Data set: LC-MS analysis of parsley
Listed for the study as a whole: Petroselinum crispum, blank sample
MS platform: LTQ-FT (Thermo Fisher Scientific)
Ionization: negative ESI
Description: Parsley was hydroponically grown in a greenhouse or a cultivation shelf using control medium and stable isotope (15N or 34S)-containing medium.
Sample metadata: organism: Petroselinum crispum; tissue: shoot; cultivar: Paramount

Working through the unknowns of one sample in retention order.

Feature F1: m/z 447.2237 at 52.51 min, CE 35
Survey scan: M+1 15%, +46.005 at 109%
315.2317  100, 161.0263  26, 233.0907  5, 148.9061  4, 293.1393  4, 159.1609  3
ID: Tentative composition C21H35O10-. Another ion of the same compound would help confirm this. Some main peaks are unassigned, so the spectrum may be mixed.

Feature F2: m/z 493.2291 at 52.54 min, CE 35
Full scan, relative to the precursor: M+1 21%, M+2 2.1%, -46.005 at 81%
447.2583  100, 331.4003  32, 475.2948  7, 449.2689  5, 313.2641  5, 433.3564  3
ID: Tentative composition C22H37O12-. A better scan would help confirm this. Some main peaks are unassigned, so the spectrum may be mixed.

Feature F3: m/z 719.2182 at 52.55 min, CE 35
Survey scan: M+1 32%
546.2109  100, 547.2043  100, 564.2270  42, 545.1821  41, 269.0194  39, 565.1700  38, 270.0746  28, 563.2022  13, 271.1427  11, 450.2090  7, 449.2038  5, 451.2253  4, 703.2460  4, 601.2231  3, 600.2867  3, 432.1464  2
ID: Formula candidates: C28H40N4O16P- 0.10.

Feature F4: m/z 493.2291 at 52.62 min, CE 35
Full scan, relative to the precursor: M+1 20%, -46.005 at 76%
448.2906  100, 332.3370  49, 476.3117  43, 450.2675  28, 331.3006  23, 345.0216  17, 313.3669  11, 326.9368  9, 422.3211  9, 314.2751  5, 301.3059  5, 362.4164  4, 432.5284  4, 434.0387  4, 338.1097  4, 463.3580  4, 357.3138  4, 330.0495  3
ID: Tentative composition C22H37O12-. Some main peaks are unassigned, so the spectrum may be mixed.

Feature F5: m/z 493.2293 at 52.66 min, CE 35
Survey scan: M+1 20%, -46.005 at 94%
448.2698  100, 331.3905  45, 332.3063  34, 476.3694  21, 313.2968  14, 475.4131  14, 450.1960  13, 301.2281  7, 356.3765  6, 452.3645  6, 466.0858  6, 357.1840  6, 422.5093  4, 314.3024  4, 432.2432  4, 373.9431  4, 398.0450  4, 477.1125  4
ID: Tentative composition C22H37O12-. A better scan would help confirm this. Some main peaks are unassigned, so the spectrum may be mixed.

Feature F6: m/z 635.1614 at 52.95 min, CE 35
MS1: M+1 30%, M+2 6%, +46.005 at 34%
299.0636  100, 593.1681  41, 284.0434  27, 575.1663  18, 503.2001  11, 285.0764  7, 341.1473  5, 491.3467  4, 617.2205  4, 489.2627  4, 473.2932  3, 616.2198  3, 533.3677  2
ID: Tentative composition C29H31O16-. A better scan would help confirm this.

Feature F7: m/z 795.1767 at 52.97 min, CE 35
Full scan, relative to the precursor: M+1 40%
751.1872  100 [C37H35O17-], 750.3134  26, 618.5204  6, 619.3314  4, 772.4252  4, 617.8589  3, 776.4573  3, 777.2609  3, 651.3989  2, 563.1552  2, 775.8456  2, 731.1904  2, 707.1400  2, 727.5964  2
ID: Tentative composition C38H35O19-.

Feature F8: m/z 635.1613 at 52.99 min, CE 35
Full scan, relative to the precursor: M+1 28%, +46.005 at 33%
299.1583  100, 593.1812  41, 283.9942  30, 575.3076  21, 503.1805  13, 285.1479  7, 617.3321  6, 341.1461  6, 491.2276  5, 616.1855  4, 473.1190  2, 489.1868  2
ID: Tentative composition C29H31O16-. A better scan would help confirm this. Some main peaks are unassigned, so the spectrum may be mixed.

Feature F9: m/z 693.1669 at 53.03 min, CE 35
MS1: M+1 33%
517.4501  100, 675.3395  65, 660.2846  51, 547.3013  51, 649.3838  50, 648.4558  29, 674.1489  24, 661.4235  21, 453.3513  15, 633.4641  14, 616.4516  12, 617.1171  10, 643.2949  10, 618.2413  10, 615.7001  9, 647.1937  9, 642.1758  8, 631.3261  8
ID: Tentative composition C31H33O18-. Some main peaks are unassigned, so the spectrum may be mixed.

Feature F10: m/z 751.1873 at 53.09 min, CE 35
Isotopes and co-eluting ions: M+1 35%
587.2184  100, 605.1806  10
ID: The ion is C37H35O17-. A better scan would help confirm this. Some main peaks are unassigned, so the spectrum may be mixed.

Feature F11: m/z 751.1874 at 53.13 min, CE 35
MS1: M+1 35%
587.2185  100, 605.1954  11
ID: The ion is C37H35O17-. A better scan would help confirm this. Some main peaks are unassigned, so the spectrum may be mixed.

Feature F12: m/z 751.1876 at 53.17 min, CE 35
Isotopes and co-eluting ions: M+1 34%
587.1940  100 [C33H31O10-], 588.1909  37, 605.1749  11, 606.3049  4
ID: Tentative composition C37H35O17-. A better scan would help confirm this.

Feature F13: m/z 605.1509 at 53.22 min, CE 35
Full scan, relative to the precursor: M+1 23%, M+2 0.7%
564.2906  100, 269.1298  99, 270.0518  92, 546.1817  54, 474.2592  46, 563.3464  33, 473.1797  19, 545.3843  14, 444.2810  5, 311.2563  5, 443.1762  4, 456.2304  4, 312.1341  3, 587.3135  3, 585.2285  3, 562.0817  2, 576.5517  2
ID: Tentative composition C28H29O15-. A better scan would help confirm this. Some main peaks are unassigned, so the spectrum may be mixed.

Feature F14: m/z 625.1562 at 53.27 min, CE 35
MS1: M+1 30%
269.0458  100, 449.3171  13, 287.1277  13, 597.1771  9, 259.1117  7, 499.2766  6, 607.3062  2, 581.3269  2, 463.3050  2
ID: Formula candidates: C31H29O14- 0.80. The first would be C31H30O14 as [M-H]-. Assuming C31H29O14-: assigned ions: 287.1277 C17H19O4-, 269.0458 C15H9O5-, 259.1117 C19H15O-.

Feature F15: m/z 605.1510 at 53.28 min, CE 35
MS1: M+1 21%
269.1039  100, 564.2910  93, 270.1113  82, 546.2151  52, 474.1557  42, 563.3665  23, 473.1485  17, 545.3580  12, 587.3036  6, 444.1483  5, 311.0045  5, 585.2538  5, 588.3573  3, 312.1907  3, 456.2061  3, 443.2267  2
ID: Tentative composition C28H29O15-. A better scan would help confirm this.

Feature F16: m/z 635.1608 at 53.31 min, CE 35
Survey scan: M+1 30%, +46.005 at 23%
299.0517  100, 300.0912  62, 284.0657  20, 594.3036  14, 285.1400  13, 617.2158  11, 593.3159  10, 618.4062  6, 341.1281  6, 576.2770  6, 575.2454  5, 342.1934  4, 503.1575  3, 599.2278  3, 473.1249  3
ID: Tentative composition C29H31O16-.

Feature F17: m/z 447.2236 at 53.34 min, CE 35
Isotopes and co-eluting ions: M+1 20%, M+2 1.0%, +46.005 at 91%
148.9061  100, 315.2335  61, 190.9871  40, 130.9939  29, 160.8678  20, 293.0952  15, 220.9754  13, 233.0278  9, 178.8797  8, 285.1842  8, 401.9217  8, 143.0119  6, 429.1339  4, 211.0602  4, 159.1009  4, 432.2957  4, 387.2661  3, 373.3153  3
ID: Tentative composition C21H35O10-. A better scan would help confirm this. Some main peaks are unassigned, so the spectrum may be mixed.

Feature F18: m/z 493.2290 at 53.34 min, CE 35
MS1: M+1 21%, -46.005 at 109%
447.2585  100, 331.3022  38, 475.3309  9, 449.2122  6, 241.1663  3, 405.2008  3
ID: Tentative composition C22H37O12-. Another ion of the same compound would help confirm this. Some main peaks are unassigned, so the spectrum may be mixed.

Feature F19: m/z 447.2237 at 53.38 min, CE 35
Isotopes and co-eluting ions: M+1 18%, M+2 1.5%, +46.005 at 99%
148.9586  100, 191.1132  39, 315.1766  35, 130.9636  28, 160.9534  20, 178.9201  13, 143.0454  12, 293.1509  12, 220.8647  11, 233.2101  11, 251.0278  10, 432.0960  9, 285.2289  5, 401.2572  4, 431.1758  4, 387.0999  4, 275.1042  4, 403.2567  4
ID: Tentative composition C21H35O10-. A better scan would help confirm this. Some main peaks are unassigned, so the spectrum may be mixed.

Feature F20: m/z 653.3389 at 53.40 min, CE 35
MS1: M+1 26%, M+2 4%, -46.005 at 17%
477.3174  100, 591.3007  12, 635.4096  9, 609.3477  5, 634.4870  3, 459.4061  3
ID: Formula candidates: C43H45N2O4- 0.22.

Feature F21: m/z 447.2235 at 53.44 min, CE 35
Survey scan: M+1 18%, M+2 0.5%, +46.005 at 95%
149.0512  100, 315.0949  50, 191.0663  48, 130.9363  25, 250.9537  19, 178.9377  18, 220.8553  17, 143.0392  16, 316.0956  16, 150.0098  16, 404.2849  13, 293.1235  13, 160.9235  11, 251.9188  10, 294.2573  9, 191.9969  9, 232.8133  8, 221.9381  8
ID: Tentative composition C21H35O10-. A better scan would help confirm this. Some main peaks are unassigned, so the spectrum may be mixed.

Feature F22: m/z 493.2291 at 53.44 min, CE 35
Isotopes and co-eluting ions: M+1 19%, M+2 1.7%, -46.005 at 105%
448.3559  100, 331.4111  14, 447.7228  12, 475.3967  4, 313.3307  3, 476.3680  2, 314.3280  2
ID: Tentative composition C22H37O12-. Another ion of the same compound would help confirm this. Some main peaks are unassigned, so the spectrum may be mixed.

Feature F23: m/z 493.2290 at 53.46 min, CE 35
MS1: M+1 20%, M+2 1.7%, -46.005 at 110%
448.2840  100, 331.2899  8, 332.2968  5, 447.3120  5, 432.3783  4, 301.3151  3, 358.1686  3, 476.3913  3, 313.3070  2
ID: Tentative composition C22H37O12-. Another ion of the same compound would help confirm this. Some main peaks are unassigned, so the spectrum may be mixed.

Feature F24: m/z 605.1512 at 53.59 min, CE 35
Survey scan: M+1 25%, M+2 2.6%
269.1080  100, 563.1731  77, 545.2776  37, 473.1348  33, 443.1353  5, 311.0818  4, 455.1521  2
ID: Tentative composition C28H29O15-. A better scan would help confirm this. Some main peaks are unassigned, so the spectrum may be mixed.

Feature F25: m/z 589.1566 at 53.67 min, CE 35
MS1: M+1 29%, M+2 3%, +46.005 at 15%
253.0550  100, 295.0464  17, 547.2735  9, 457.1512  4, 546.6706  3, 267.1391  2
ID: Formula candidates: C20H35N2O14P2- 0.23.
